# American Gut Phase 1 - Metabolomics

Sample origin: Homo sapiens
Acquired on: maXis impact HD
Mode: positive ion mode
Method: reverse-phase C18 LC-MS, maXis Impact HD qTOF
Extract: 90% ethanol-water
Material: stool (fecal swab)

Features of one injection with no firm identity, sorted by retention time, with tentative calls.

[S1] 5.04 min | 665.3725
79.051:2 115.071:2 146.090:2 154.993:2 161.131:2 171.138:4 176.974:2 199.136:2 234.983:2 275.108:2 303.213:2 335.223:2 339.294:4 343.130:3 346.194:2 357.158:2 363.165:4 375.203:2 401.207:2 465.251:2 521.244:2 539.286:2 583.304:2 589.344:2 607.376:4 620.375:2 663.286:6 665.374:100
Composition C30H58NaO14+; not identified further. This ion alone may not settle the call.

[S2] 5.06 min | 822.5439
89.060:12[C4H9O2+] 133.084:11 171.138:100[C10H19O2+] 172.143:6 177.111:5[C8H17O4+] 221.133:8[C17H17+] 805.510:6[C38H77O17+ (NH3 lost)] 822.543:39[precursor]
Tentatively CCCCCCCC(=O)OCCOCCOCCOCCOCCOCCOCCOCCOCCOCCOCCOCCOCCOCCOCCO (C38H76O17, [M+NH4]+). (p = 0.69).
Ranked candidates for C38H76O17 [M+NH4]+: 0.69 CCCCCCCC(=O)OCCOCCOCCOCCOCCOCCOCCOCCOCCOCCOCCOCCOCCOCCOCCO; 0.04 CCCCC(CC)C(=O)OCCOCCOCCOCCOCCOCCOCCOCCOCCOCCOCCOCCOCCOCCOCCO; 0.27 none of these

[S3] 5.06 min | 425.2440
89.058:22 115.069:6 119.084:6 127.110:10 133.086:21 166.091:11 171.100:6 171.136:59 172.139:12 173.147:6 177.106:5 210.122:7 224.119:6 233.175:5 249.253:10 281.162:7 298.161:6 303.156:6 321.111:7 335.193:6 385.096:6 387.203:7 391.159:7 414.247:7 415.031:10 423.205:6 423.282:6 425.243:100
Fragments with one fitting formula: 133.086 C6H13O3+, 119.084 C9H11+.

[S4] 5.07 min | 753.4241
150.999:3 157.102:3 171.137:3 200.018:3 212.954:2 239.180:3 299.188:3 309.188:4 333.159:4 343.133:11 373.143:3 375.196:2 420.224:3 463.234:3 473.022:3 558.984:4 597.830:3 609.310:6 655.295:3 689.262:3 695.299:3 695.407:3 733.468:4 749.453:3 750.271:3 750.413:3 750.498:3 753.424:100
Ion formula probably C34H66NaO16+. This ion alone may not settle the call.

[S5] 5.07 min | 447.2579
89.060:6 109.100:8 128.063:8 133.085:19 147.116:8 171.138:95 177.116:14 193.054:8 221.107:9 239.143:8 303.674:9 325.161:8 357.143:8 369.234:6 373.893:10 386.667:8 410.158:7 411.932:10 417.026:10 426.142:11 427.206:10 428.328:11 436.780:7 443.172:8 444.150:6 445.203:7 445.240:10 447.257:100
Fragments with one fitting formula: 147.116 C11H15+, 89.060 C4H9O2+.

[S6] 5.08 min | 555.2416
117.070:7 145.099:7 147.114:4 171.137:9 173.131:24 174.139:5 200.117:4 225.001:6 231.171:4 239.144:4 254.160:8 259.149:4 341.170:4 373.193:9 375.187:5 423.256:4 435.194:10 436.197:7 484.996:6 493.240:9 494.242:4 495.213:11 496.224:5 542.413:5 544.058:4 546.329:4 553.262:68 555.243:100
Ion formula probably C25H40NaO12+. A better scan would help confirm this.

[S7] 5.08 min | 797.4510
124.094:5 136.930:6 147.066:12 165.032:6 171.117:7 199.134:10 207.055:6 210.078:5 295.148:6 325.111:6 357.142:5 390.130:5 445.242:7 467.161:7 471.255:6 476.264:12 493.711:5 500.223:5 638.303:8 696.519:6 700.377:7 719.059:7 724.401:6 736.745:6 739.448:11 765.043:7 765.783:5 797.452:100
Composition C36H70NaO17+; not identified further. This ion alone may not settle the call.

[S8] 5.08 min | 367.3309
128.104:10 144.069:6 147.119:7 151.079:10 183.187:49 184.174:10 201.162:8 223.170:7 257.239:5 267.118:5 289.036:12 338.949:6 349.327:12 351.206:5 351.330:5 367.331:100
Ion formula probably C22H43N2O2+. A better scan would help confirm this.

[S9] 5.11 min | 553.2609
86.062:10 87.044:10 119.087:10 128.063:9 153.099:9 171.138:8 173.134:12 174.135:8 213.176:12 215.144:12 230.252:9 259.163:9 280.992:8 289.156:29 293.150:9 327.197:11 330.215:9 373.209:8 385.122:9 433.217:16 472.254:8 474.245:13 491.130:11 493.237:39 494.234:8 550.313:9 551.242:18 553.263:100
Ion formula probably C26H42NaO11+. A better scan would help confirm this.

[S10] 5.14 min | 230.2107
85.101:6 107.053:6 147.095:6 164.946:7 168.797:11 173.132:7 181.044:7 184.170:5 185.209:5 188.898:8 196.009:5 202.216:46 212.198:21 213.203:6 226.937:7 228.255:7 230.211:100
Ion formula probably C13H28NO2+.

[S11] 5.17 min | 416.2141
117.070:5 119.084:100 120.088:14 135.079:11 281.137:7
Fragments with one fitting formula: 117.070 C9H9+. Candidate ion formulas, none certain: C16H34NO11+ 0.13.

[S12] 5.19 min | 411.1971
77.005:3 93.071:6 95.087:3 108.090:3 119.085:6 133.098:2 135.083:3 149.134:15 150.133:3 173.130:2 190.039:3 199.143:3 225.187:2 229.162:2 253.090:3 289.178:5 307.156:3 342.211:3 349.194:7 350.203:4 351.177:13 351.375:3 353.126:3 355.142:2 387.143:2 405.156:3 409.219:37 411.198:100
Composition C19H32NaO8+; not identified further. A better scan would help confirm this.

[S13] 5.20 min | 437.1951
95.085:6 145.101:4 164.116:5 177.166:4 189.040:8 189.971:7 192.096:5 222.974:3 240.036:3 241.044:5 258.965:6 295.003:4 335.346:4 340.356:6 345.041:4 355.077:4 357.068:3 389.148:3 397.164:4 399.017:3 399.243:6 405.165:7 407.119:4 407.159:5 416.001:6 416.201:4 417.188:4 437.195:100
Ion formula probably C24H30NaO6+. A better scan would help confirm this.

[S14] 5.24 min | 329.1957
80.058:7 86.094:7 93.074:5 95.082:9 98.989:8 107.085:18[C8H11+] 117.068:9 119.085:9[C9H11+] 122.098:9 149.132:100[C11H17+] 150.133:13 151.113:11 167.137:9 171.119:5 189.817:5 202.116:15 245.069:5 269.180:5 283.176:6 289.151:6 293.215:5 306.955:5 312.286:5 318.913:5 321.118:5
Ion formula probably C17H29O6+. (p = 0.58).
Ranked candidates for C17H28O6 [M+H]+: 0.10 2-(1-adamantylmethoxy)-6-(hydroxymethyl)oxane-3,4,5-triol, OCC1OC(OCC23CC4CC(CC(C4)C2)C3)C(O)C(O)C1O; 0.07 C=C(C)C1CC=C(CCOC2OC(CO)C(O)C(O)C2O)CC1; 0.07 methyl 7-(2,4-diacetyloxycyclopentyl)heptanoate, COC(=O)CCCCCCC1CC(OC(C)=O)CC1OC(C)=O; 0.05 C=C(C)C1CC=C(C)C(COC2OC(CO)C(O)C(O)C2O)C1; 0.71 none of these

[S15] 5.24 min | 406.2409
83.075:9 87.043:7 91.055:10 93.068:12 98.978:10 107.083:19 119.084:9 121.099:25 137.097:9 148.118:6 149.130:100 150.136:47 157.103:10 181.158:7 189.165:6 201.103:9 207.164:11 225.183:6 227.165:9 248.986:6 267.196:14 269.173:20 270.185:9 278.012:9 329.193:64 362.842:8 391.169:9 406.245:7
Ion formula probably C19H36NO8+. A better scan would help confirm this. Some main peaks are unassigned, so the spectrum may be mixed.

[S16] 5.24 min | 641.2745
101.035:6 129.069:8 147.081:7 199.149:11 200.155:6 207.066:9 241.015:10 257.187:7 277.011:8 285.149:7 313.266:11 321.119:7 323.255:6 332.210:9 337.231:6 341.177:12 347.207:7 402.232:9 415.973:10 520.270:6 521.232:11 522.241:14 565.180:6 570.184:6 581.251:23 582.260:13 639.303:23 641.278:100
Ion formula probably C29H46NaO14+. A better scan would help confirm this.

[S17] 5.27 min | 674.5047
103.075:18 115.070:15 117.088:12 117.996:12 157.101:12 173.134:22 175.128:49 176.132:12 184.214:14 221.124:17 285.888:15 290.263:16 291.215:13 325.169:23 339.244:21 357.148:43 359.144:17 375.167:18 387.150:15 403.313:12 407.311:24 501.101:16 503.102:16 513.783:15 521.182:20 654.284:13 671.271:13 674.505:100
Ion formula probably C33H72NO12+. A better scan would help confirm this.

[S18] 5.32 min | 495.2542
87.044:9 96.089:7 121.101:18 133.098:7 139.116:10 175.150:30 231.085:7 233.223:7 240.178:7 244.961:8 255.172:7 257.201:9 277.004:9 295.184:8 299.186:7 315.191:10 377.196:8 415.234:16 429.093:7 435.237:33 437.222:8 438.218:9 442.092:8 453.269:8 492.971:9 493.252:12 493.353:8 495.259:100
Ion formula probably C24H40NaO9+. A better scan would help confirm this.

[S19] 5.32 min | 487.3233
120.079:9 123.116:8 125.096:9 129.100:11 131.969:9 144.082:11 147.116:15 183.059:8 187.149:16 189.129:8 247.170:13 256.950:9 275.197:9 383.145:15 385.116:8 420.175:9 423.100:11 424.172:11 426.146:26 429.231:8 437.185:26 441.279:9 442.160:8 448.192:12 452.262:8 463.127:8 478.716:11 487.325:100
Neutral losses: C2H6O to 441.279. Fragments with one fitting formula: 147.116 C11H15+, 123.116 C9H15+.
